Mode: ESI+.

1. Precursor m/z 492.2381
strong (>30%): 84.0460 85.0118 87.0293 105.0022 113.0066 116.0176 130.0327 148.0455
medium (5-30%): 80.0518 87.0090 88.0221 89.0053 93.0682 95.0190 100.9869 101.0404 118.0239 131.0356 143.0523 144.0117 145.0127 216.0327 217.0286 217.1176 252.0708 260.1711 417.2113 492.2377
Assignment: Ion C21H38N3O8S+, likely [M+H]+ of C21H37N3O8S; structure open. This scan alone may not settle the call. Estimated probability 0.85. It comes off at 162 s.
Peak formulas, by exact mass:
- 80.0518 C5H6N+
- 84.0460 C4H6NO+
- 85.0118 C4H5S+
- 87.0090 C3H3O3+
- 88.0221 C3H6NS+
- 93.0682 C2H9N2O2+
- 95.0190 C2H7O2S+
- 100.9869 C3HO4+
- 101.0404 C8H5+
- 105.0022 C3H5O2S+
- 113.0066 C5H5OS+
- 116.0176 C4H6NOS+
- 130.0327 C5H8NOS+
- 144.0117 C5H6NO2S+
- 145.0127 C9H5S+
- 148.0455 C5H10NO2S+
- 260.1711 C13H26NO2S+
- 417.2113 C19H33N2O6S+
- 492.2377 C21H38N3O8S+ (precursor)
Structure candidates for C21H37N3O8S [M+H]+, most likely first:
- CCCCCCCCOC(=O)CCSCC(NC(=O)CCC(N)C(=O)O)C(=O)NCC(=O)O (in silico): 12%
- CCCCC(CC)COC(=O)CCSCC(NC(=O)CCC(N)C(=O)O)C(=O)NCC(=O)O (in silico): 3%
- something else: 85%

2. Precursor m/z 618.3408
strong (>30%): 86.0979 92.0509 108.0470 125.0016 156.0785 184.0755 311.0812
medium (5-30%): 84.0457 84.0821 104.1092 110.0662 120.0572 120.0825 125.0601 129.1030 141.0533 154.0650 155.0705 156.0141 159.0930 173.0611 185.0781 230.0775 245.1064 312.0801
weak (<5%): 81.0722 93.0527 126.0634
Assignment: A weak lead: PC 22:4;O2, C30H52NO10P, [M+H]+. Estimated probability 0.61. It comes off at 156 s.
Peak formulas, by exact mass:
- 81.0722 C6H9+
- 84.0457 C4H6NO+
- 84.0821 C5H10N+
- 86.0979 C5H12N+
- 92.0509 C6H6N+
- 104.1092 C5H14NO+
- 108.0470 C6H6NO+
- 120.0825 C8H10N+
- 125.0016 C2H6O4P+
- 125.0601 C7H9O2+
- 155.0705 C8H11O3+
- 156.0785 C4H15NO3P+
- 245.1064 C11H17O6+
- 312.0801 C17H15NO3P+

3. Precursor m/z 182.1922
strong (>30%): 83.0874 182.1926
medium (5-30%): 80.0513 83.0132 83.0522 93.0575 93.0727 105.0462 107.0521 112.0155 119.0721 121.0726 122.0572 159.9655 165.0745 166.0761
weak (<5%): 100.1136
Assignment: Composition C12H24N+; not identified further. This scan alone may not settle the call. It comes off at 145 s.

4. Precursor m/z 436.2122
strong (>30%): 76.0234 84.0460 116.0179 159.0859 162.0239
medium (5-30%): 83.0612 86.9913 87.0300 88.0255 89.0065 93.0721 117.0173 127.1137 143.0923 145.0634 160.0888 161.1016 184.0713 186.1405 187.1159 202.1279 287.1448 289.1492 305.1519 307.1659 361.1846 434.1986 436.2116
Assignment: Ion C18H34N3O7S+, likely [M+H]+ of C18H33N3O7S; structure open. Estimated probability 0.84. It comes off at 147 s.
Peak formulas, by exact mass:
- 76.0234 C2H6NS+
- 83.0612 C4H7N2+
- 84.0460 C4H6NO+
- 86.9913 C3H3OS+
- 89.0065 C3H5OS+
- 93.0721 C7H9+
- 116.0179 C4H6NOS+
- 127.1137 C8H15O+
- 145.0634 C5H9N2O3+
- 159.0859 C8H15OS+
- 161.1016 C8H17OS+
- 162.0239 C5H8NO3S+
- 202.1279 C10H20NOS+
- 305.1519 C16H21N2O4+
- 361.1846 C16H29N2O5S+
- 436.2116 C18H34N3O7S+ (precursor)
Structure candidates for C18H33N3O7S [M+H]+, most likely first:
- NC(CCC(=O)NC(CSCCCCCCCCO)C(=O)NCC(=O)O)C(=O)O (in silico): 6%
- CCCCCC(CCO)SCC(NC(=O)CCC(N)C(=O)O)C(=O)NCC(=O)O (in silico): 5%
- Glutamyl-S-(C8H17O)-cysteinylglycine, CCCCCCCC(O)SCC(NC(=O)CCC(N)C(=O)O)C(=O)NCC(=O)O: 3%
- something else: 86%

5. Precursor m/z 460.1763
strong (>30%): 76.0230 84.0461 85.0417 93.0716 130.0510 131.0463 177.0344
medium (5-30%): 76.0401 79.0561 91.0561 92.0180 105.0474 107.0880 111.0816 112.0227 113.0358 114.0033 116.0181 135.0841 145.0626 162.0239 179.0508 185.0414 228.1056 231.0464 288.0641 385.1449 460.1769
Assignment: Tentative composition C19H30N3O8S+. Estimated probability 0.61. It comes off at 144 s.
Peak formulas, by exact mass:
- 76.0230 C2H6NS+
- 76.0401 C2H6NO2+
- 79.0561 C6H7+
- 84.0461 C4H6NO+
- 85.0417 C3H5N2O+
- 91.0561 C7H7+
- 92.0180 C2H6NOS+
- 93.0716 C7H9+
- 107.0880 C8H11+
- 111.0816 C7H11O+
- 112.0227 C5H6NS+
- 113.0358 C4H5N2O2+
- 114.0033 C4H4NOS+
- 116.0181 C4H6NOS+
- 130.0510 C5H8NO3+
- 131.0463 C4H7N2O3+
- 135.0841 C6H15OS+
- 145.0626 C5H9N2O3+
- 162.0239 C5H8NO3S+
- 385.1449 C17H25N2O6S+
- 460.1769 C19H30N3O8S+ (precursor)
Structure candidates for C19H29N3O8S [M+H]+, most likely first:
- CCC=CC=CC(CC(=O)O)SCC(NC(=O)CCC(N)C(=O)O)C(=O)NCC(=O)O (in silico): 10%
- something else: 90%

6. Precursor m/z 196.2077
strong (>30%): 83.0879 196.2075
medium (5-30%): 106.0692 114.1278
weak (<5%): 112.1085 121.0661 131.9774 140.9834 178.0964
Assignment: Tentatively N,N-Dicyclohexylmethylamine, CN(C1CCCCC1)C1CCCCC1 (C13H25N, [M+H]+). Estimated probability 0.57. It comes off at 146 s.
Peak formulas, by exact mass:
- 83.0879 C6H11+
- 114.1278 C7H16N+
- 196.2075 C13H26N+ (precursor)
Structure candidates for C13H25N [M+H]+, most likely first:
- N,N-Dicyclohexylmethylamine, CN(C1CCCCC1)C1CCCCC1: 57%
- N-hept-6-enylcyclohexanamine, C=CCCCCCNC1CCCCC1: 7%
- something else: 36%

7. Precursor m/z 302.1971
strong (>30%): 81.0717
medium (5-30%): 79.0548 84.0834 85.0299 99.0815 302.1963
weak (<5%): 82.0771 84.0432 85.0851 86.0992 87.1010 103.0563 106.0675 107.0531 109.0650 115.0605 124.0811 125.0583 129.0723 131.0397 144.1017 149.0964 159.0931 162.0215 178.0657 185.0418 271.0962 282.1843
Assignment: Tentative composition C15H28NO5+. This scan alone may not settle the call. Estimated probability 0.72. It comes off at 140 s.
Peak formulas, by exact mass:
- 79.0548 C6H7+
- 81.0717 C6H9+
- 84.0834 C5H10N+
- 85.0299 C4H5O2+
- 99.0815 C6H11O+
- 129.0723 C10H9+
- 302.1963 C15H28NO5+ (precursor)

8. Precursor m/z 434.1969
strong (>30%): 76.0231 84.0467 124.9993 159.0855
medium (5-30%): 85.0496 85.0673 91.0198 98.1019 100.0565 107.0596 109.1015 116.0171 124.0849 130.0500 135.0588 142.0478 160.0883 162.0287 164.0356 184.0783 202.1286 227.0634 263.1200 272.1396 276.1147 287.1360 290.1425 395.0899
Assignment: Ion C18H32N3O7S+, likely [M+H]+ of C18H31N3O7S; structure open. Class: Carboxylic acids and derivatives. This scan alone may not settle the call. Estimated probability 0.90. It comes off at 148 s.
Peak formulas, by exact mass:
- 76.0231 C2H6NS+
- 84.0467 C4H6NO+
- 85.0673 C5H9O+
- 109.1015 C8H13+
- 116.0171 C4H6NOS+
- 124.9993 C4HN2O3+
- 130.0500 C5H8NO3+
- 135.0588 C4H11N2OS+
- 159.0855 C8H15OS+
- 164.0356 C8H6NO3+
- 202.1286 C10H20NOS+
- 287.1360 C14H23O4S+
Structure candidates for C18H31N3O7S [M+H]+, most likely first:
- CCCCCC(=O)CCSCC(NC(=O)CCC(N)C(=O)O)C(=O)NCC(=O)O (in silico): 13%
- CCCCCC(CC=O)SCC(NC(=O)CCC(N)C(=O)O)C(=O)NCC(=O)O: 10%
- something else: 77%

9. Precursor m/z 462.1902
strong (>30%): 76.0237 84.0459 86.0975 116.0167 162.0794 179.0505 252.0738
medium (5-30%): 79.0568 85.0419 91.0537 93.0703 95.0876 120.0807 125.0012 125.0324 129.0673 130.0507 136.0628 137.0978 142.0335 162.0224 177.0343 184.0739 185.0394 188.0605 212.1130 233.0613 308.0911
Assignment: Tentative composition C19H32N3O8S+. Estimated probability 0.76. It comes off at 140 s.
Peak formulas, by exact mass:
- 76.0237 C2H6NS+
- 79.0568 C6H7+
- 84.0459 C4H6NO+
- 85.0419 C3H5N2O+
- 86.0975 C5H12N+
- 91.0537 C7H7+
- 93.0703 C7H9+
- 95.0876 C7H11+
- 116.0167 C4H6NOS+
- 120.0807 C8H10N+
- 129.0673 C5H9N2O2+
- 130.0507 C5H8NO3+
- 136.0628 C4H10NO4+
- 137.0978 C9H13O+
- 142.0335 C6H8NOS+
- 162.0224 C5H8NO3S+
- 162.0794 C6H12NO4+
- 184.0739 C7H10N3O3+
- 308.0911 C10H18N3O6S+

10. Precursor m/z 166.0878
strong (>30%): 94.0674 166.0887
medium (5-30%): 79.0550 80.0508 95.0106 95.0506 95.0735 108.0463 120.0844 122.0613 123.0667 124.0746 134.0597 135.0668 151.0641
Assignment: Ion C9H12NO2+, likely [M+H]+ of C9H11NO2; structure open. This scan alone may not settle the call. Estimated probability 0.79. It comes off at 162 s.
Peak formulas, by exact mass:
- 79.0550 C6H7+
- 80.0508 C5H6N+
- 94.0674 C6H8N+
- 95.0506 C6H7O+
- 108.0463 C6H6NO+
- 122.0613 C7H8NO+
- 134.0597 C8H8NO+
- 166.0887 C9H12NO2+ (precursor)

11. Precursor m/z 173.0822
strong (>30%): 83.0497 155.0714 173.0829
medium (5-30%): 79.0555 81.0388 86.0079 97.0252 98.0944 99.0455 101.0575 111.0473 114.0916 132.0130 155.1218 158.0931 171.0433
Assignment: Tentative composition C8H13O4+. Possibly formed in the source. Estimated probability 0.65. It comes off at 139 s.
Peak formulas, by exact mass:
- 79.0555 C6H7+
- 83.0497 C5H7O+
- 99.0455 C5H7O2+
- 155.0714 C8H11O3+
- 173.0829 C8H13O4+ (precursor)

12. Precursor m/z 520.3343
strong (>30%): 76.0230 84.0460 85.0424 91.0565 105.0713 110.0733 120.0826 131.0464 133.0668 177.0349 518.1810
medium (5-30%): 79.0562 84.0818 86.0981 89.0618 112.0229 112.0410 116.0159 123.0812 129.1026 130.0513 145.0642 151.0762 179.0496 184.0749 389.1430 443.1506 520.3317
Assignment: Tentative composition C22H50NO12+. This scan alone may not settle the call. Estimated probability 0.66. It comes off at 141 s.
Peak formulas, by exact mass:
- 79.0562 C6H7+
- 89.0618 C4H9O2+
- 91.0565 C7H7+
- 105.0713 C8H9+
- 123.0812 C8H11O+
- 133.0668 C9H9O+
- 151.0762 C9H11O2+
- 179.0496 C13H7O+

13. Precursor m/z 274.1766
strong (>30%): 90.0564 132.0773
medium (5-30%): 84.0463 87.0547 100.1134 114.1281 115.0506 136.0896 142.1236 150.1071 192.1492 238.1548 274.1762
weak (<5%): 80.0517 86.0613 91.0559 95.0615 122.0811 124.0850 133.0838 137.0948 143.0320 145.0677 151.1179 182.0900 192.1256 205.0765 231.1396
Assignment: Ion C12H24N3O4+, likely [M+H]+ of C12H23N3O4; structure open. Estimated probability 0.71. It comes off at 139 s.
Peak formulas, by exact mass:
- 80.0517 C5H6N+
- 84.0463 C4H6NO+
- 86.0613 C4H8NO+
- 87.0547 C3H7N2O+
- 90.0564 C3H8NO2+
- 95.0615 C5H7N2+
- 100.1134 C6H14N+
- 114.1281 C7H16N+
- 115.0506 C4H7N2O2+
- 132.0773 C4H10N3O2+
- 142.1236 C8H16NO+
- 145.0677 C10H9O+
- 238.1548 C12H20N3O2+
- 274.1762 C12H24N3O4+ (precursor)

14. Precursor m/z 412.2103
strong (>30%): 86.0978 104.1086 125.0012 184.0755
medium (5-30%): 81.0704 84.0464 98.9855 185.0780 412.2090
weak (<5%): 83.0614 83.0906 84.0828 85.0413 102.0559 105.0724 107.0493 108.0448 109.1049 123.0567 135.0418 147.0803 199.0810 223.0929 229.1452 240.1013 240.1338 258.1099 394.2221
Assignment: A weak lead: LPC 9:1;O, C17H34NO8P, [M+H]+. Estimated probability 0.50. It comes off at 142 s.
Peak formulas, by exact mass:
- 81.0704 C6H9+
- 84.0464 C4H6NO+
- 86.0978 C5H12N+
- 98.9855 H4O4P+
- 104.1086 C5H14NO+
- 125.0012 C2H6O4P+
- 412.2090 C17H35NO8P+ (precursor)

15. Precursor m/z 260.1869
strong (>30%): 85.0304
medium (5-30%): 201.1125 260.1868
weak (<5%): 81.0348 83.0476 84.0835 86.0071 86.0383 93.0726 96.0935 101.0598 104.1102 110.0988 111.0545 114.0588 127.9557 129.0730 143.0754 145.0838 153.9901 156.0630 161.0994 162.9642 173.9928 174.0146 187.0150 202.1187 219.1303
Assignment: Tentative composition C13H26NO4+. Estimated probability 0.89. It comes off at 143 s.
Peak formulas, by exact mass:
- 84.0835 C5H10N+
- 85.0304 C4H5O2+
- 201.1125 C10H17O4+
- 260.1868 C13H26NO4+ (precursor)

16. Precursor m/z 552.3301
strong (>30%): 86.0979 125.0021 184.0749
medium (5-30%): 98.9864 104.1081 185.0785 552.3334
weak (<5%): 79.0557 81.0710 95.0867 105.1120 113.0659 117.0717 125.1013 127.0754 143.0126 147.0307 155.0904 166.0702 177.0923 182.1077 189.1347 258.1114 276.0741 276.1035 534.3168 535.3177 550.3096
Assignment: A weak lead: PC 18:1;O, C26H50NO9P, [M+H]+. Estimated probability 0.74. It comes off at 162 s.
Peak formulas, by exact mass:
- 86.0979 C5H12N+
- 98.9864 H4O4P+
- 104.1081 C5H14NO+
- 125.0021 C2H6O4P+
- 184.0749 C5H15NO4P+
- 552.3334 C26H51NO9P+ (precursor)

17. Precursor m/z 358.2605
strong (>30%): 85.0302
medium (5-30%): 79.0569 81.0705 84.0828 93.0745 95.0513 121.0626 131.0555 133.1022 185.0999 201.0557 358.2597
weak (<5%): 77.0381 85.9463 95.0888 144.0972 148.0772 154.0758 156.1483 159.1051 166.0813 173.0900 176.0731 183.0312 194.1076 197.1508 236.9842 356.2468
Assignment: Tentative composition C19H36NO5+. Estimated probability 0.58. It comes off at 160 s.
Peak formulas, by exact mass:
- 79.0569 C6H7+
- 81.0705 C6H9+
- 84.0828 C5H10N+
- 85.0302 C4H5O2+
- 95.0513 C6H7O+
- 133.1022 C10H13+
- 148.0772 C9H10NO+
- 159.1051 C8H15O3+
- 176.0731 C10H10NO2+
- 185.0999 C13H13O+
- 358.2597 C19H36NO5+ (precursor)

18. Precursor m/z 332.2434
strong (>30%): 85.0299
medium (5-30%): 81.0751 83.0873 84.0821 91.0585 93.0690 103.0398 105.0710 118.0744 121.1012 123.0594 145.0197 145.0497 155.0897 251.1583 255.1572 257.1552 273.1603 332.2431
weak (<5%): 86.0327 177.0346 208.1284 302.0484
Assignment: A weak lead: CAR 10:0;O, C17H33NO5, [M+H]+. This scan alone may not settle the call. Estimated probability 0.60. It comes off at 155 s.
Peak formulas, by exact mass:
- 83.0873 C6H11+
- 84.0821 C5H10N+
- 85.0299 C4H5O2+
- 93.0690 C7H9+
- 103.0398 C4H7O3+
- 105.0710 C8H9+
- 121.1012 C9H13+
- 145.0497 C6H9O4+
- 332.2431 C17H34NO5+ (precursor)

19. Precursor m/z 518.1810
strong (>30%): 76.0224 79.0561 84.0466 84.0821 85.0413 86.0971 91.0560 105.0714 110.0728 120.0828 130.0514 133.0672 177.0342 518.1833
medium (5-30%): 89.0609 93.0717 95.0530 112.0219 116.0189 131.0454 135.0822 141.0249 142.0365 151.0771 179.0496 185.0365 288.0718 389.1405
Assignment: Ion C21H32N3O10S+, likely [M+H]+ of C21H31N3O10S; structure open. This scan alone may not settle the call. Estimated probability 0.72. It comes off at 142 s.
Peak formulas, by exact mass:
- 76.0224 C2H6NS+
- 79.0561 C6H7+
- 84.0466 C4H6NO+
- 84.0821 C5H10N+
- 85.0413 C3H5N2O+
- 86.0971 C5H12N+
- 89.0609 C4H9O2+
- 91.0560 C7H7+
- 93.0717 C7H9+
- 105.0714 C8H9+
- 110.0728 C5H8N3+
- 112.0219 C5H6NS+
- 116.0189 C4H6NOS+
- 120.0828 C8H10N+
- 130.0514 C5H8NO3+
- 131.0454 C4H7N2O3+
- 133.0672 C9H9O+
- 135.0822 C9H11O+
- 141.0249 C3H9O4S+
- 142.0365 C2H8NO6+
- 151.0771 C9H11O2+
- 389.1405 C16H25N2O7S+
- 518.1833 C21H32N3O10S+ (precursor)

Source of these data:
Organism or sample type: Mus musculus
Mass spectrometer: maXis
Health: uninfected control
Material: heart tissue
Study: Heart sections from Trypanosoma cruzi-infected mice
